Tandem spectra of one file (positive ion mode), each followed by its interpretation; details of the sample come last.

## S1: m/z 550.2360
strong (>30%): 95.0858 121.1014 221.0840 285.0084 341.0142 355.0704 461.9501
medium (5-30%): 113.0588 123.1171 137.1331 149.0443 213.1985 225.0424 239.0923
Likely siloxane background ion. This scan alone may not settle the call. Estimated probability 0.93. Retention time: 2142 s.

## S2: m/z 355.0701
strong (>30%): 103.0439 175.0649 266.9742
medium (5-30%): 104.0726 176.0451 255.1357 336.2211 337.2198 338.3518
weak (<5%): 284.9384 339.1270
Likely siloxane background ion. This scan alone may not settle the call. Estimated probability 0.93. Retention time: 2147 s.

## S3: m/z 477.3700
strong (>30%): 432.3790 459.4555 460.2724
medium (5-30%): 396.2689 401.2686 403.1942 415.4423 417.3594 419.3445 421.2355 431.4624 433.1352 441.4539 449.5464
Best ion formula, uncertain: C28H49N2O4+. This scan alone may not settle the call. Much of the strong signal is not assigned to this ion. Retention time: 2154 s.

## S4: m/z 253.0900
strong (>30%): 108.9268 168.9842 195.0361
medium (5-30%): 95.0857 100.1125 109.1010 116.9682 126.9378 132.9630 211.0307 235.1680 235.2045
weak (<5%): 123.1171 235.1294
Fragments with one fitting formula: 109.1010 C8H13+, 95.0857 C7H11+. Retention time: 2159 s.

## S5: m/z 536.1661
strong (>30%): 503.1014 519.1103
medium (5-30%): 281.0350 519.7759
Likely siloxane background ion. This scan alone may not settle the call. Estimated probability 0.93. Retention time: 2166 s.

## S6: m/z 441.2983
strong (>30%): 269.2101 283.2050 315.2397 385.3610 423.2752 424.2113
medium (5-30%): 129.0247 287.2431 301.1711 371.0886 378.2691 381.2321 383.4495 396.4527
Best ion formula, uncertain: C26H42NaO4+. Another ion of the same compound would help confirm this. Retention time: 2180 s.

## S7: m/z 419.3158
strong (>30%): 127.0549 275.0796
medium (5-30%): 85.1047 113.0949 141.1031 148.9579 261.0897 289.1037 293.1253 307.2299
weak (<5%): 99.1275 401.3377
Ion formula C26H43O4+; adduct and structure open. This scan alone may not settle the call. Much of the strong signal is not assigned to this ion. Retention time: 2182 s.

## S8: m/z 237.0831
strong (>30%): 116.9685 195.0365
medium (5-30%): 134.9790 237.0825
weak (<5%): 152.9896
Probably not a sample metabolite as such: calcium adduct ion, CaC8H21O3S+. Estimated probability 0.93. Retention time: 2182 s.

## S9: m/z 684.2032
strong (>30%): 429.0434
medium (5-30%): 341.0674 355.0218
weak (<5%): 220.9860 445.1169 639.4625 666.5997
Likely siloxane background ion. This scan alone may not settle the call. Estimated probability 0.93. Retention time: 2185 s.

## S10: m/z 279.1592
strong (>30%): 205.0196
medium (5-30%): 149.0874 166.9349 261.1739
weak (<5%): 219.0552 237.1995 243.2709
Ion formula C16H23O4+; adduct and structure open. This scan alone may not settle the call. Much of the strong signal is not assigned to this ion. Retention time: 2186 s.

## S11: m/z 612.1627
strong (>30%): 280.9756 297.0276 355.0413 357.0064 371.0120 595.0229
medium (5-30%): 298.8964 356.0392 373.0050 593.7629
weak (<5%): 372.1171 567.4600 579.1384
Likely siloxane background ion. This scan alone may not settle the call. Estimated probability 0.93. Retention time: 2192 s.

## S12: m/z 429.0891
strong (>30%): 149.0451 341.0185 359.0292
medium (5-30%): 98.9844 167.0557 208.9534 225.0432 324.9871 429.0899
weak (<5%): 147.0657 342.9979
Likely siloxane background ion. Estimated probability 0.95. Retention time: 2199 s.

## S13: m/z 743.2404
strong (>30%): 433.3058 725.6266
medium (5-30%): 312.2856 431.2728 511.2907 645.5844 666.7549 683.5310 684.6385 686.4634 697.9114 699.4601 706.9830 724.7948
Best ion formula, uncertain: C33H43O19+. This scan alone may not settle the call. Much of the strong signal is not assigned to this ion. Retention time: 2208 s.

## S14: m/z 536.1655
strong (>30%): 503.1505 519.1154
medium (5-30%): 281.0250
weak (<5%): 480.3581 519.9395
Likely siloxane background ion. This scan alone may not settle the call. Estimated probability 0.93. Retention time: 2232 s.

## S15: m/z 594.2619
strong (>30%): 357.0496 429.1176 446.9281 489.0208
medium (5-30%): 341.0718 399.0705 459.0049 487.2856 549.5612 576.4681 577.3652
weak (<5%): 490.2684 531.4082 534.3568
Likely siloxane background ion. This scan alone may not settle the call. Estimated probability 0.93. Retention time: 2236 s.

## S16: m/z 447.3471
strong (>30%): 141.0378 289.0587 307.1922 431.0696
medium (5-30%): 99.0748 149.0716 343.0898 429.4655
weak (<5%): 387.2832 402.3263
Best ion formula, uncertain: C28H47O4+. Much of the strong signal is not assigned to this ion. Retention time: 2241 s.

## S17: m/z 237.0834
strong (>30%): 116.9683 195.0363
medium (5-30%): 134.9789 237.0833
Probably not a sample metabolite as such: calcium adduct ion, CaC8H21O3S+. Estimated probability 0.93. Retention time: 2246 s.

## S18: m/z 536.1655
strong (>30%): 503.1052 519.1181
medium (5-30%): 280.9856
Likely siloxane background ion. This scan alone may not settle the call. Estimated probability 0.93. Retention time: 2299 s.

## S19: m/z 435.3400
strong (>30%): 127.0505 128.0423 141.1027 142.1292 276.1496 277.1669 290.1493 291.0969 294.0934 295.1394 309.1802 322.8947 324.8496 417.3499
Fragments with one fitting formula: 141.1027 C7H13N2O+, 127.0505 C5H7N2O2+. Retention time: 2304 s.

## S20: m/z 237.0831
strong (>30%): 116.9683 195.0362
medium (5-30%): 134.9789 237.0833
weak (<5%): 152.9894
Probably not a sample metabolite as such: calcium adduct ion, CaC8H21O3S+. Estimated probability 0.93. Retention time: 2313 s.

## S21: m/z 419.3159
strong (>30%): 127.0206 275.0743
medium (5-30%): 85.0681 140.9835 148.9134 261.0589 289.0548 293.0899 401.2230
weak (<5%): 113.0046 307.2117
Best ion formula, uncertain: C26H43O4+. This scan alone may not settle the call. Much of the strong signal is not assigned to this ion. Retention time: 2317 s.

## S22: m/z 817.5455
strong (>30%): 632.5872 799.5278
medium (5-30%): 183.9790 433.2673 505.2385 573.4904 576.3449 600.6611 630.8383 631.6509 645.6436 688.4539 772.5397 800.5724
Best ion formula, uncertain: C48H73N4O7+. Another ion of the same compound would help confirm this. Much of the strong signal is not assigned to this ion. Retention time: 2319 s.

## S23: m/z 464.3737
strong (>30%): 95.0856 [C7H11+] 97.0648 [C6H9O+] 99.0448 [C5H7O2+] 100.1124 [C6H14N+] 101.0596 [C5H9O2+] 107.0011 123.1161 [C9H15+] 136.0546 149.0241 [C8H5O3+] 308.0158 355.7061 433.1281
medium (5-30%): 230.9484 307.2951
Best ion formula, uncertain: C28H50NO4+. Estimated probability 0.83. Retention time: 2324 s.

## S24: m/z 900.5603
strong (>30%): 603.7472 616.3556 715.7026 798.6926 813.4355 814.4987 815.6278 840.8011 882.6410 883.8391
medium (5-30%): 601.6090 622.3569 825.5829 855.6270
Best ion formula, uncertain: C47H83NO13P+. Another ion of the same compound would help confirm this. Much of the strong signal is not assigned to this ion. Retention time: 2329 s.

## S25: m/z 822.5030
strong (>30%): 586.3253 [C33H45N3NaO5+] 822.5040 [C48H69N3NaO7+ precursor]
medium (5-30%): 164.0068 [C4H3N3NaO3+] 219.1744 [C15H23O+] 325.1524 [C17H22N2NaO3+] 368.1586 [C18H23N3NaO4+] 386.1693 [C18H25N3NaO5+] 601.3494 604.3359 [C33H47N3NaO6+] 766.4412 [C44H61N3NaO7+ (C4H8 lost)]
weak (<5%): 184.0734 [C10H11NNaO+] 241.1566 [C15H22NaO+] 370.1742 [C18H25N3NaO4+] 382.1742 [C19H25N3NaO4+]
C48H69N3NaO7+; most likely C48H69N3O7 as [M+Na]+. No structure assigned. Estimated probability 0.89. Retention time: 2330 s.
Structure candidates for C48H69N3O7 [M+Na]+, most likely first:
  CC(C)(C)c1cc(Cn2c(=O)n(Cc3cc(C(C)(C)C)c(O)c(C(C)(C)C)c3)c(=O)n(Cc3cc(C(C)(C)C)c(O)c(C(C)(C)CO)c3)c2=O)cc(C(C)(C)C)c1O (in silico) 0.07
  CC(C)(C)c1cc(Cn2c(=O)n(Cc3cc(C(C)(C)C)c(O)c(C(C)(C)C)c3)c(=O)n(C(O)c3cc(C(C)(C)C)c(O)c(C(C)(C)C)c3)c2=O)cc(C(C)(C)C)c1O (in silico) 0.04
  CC(C)(C)c1cc(Cn2c(=O)n(Cc3cc(C(C)(C)C)c(O)c(C(C)(C)C)c3)c(=O)n(Cc3cc(C(C)(C)C)c(O)c(C(C)(C)C)c3O)c2=O)cc(C(C)(C)C)c1O (in silico) 0.04
  other 0.85

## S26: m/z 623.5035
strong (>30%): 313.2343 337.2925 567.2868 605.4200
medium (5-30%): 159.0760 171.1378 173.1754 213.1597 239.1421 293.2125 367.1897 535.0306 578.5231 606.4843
Ion formula C41H67O4+; adduct and structure open. This scan alone may not settle the call. Much of the strong signal is not assigned to this ion. Retention time: 2335 s.

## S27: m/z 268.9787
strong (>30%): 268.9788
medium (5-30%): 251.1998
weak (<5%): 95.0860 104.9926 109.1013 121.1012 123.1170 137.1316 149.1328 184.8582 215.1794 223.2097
Unknown. Retention time: 2351 s.

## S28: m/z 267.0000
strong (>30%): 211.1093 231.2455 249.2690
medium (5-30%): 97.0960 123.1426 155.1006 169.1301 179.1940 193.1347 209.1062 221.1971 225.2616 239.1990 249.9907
Likely inorganic or metal-containing ion. This scan alone may not settle the call. Estimated probability 0.73. Retention time: 2352 s.

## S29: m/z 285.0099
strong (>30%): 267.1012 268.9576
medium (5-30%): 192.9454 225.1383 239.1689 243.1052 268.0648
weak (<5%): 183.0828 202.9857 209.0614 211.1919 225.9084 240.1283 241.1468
Likely inorganic or metal-containing ion. This scan alone may not settle the call. Estimated probability 0.78. Retention time: 2357 s.

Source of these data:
Sample origin: Mus musculus
Acquired on: LTQ Orbitrap Velos
Material: lung
Treatment: mock infection (PBS)
Method: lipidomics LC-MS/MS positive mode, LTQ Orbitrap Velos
Time: 2 days
Title: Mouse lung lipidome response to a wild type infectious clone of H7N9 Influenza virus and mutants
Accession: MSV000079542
